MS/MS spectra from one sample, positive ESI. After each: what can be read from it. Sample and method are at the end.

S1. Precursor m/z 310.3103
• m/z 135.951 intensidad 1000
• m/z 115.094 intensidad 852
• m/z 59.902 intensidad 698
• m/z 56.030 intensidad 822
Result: Best ion formula, uncertain: C20H40NO+. Some main peaks are unassigned, so the spectrum may be mixed. Elutes at 128 s.

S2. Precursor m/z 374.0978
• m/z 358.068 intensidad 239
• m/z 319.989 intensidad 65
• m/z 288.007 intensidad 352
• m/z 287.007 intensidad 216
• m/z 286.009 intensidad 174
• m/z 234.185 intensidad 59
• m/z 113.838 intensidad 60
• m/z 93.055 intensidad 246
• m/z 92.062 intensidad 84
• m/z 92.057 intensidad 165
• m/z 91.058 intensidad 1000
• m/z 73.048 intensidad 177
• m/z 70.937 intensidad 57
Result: Ranked ion formulas (unconfirmed): C15H18F2N3O4S+ 0.60. Top candidate: [M+H]+ of C15H17F2N3O4S. If C15H18F2N3O4S+: assigned ions: 358.068 C14H14F2N3O4S+, 286.009 C10H6F2N3O3S+, 93.055 C3H9O3+, 91.058 C4H11S+. Elutes at 128 s.

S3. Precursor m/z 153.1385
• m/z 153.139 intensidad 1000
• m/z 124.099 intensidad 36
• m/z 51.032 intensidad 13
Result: Composition C9H17N2+; not identified further. A better scan would help confirm this. (p = 0.98). Elutes at 131 s.

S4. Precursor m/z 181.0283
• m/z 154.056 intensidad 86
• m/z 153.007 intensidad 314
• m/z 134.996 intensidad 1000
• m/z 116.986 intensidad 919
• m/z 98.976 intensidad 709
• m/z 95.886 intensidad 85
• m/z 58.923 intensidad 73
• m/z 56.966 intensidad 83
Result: Likely calcium adduct ion: CaC9H10Na+. (p = 0.95). Elutes at 130 s.

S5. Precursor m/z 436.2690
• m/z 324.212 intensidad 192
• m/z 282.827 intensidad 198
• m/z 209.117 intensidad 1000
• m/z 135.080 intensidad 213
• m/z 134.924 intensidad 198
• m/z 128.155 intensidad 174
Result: Likely CC(C)OCC(O)COc1ccc(C(C)(C)c2ccc(OCC(O)CO)cc2)cc1 (C24H34O6, [M+NH4]+). A better scan would help confirm this. (p = 0.73). Elutes at 127 s.
Peaks:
  324.212 C22H28O2+•
  209.117 C12H17O3+
  135.080 C9H11O+
Possible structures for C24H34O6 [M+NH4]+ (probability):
  0.73 CC(C)OCC(O)COc1ccc(C(C)(C)c2ccc(OCC(O)CO)cc2)cc1
  0.27 not listed

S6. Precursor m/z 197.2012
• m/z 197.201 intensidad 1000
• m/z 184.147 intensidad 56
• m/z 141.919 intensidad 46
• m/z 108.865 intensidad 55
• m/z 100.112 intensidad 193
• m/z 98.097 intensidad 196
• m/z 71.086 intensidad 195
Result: Best ion formula, uncertain: C12H25N2+. (p = 0.81). Elutes at 130 s.
Peaks:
  197.201 precursor
  100.112 C6H14N+ (loss of C6H11N)
  98.097 C6H12N+ (loss of C6H13N)
  71.086 C5H11+

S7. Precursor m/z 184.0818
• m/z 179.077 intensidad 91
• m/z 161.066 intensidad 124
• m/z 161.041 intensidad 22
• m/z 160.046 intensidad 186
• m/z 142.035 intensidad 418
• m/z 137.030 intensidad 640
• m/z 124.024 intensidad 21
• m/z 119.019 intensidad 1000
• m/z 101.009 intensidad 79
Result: Likely magnesium adduct ion: MgC7H14NO3+. (p = 0.67). Elutes at 132 s.

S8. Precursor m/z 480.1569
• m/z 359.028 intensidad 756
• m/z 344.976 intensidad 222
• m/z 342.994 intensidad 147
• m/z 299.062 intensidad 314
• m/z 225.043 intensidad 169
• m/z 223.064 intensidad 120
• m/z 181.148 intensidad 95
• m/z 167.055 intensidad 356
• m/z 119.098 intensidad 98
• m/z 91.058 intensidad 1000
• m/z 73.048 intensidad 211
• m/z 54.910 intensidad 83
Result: Reads as siloxane background ion. (p = 0.95). Elutes at 128 s.

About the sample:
Species: Homo sapiens
Instrument: Thermo Scientific Q Exactive Orbitrap
Sample: material: cerebrospinal fluid; clinical group: secondary progressive multiple sclerosis; method: lipidomics positive mode; time: 6 months after transplantation; treatment: intracerebroventricular transplantation of allogeneic neural stem cells; time group: FU6
Project: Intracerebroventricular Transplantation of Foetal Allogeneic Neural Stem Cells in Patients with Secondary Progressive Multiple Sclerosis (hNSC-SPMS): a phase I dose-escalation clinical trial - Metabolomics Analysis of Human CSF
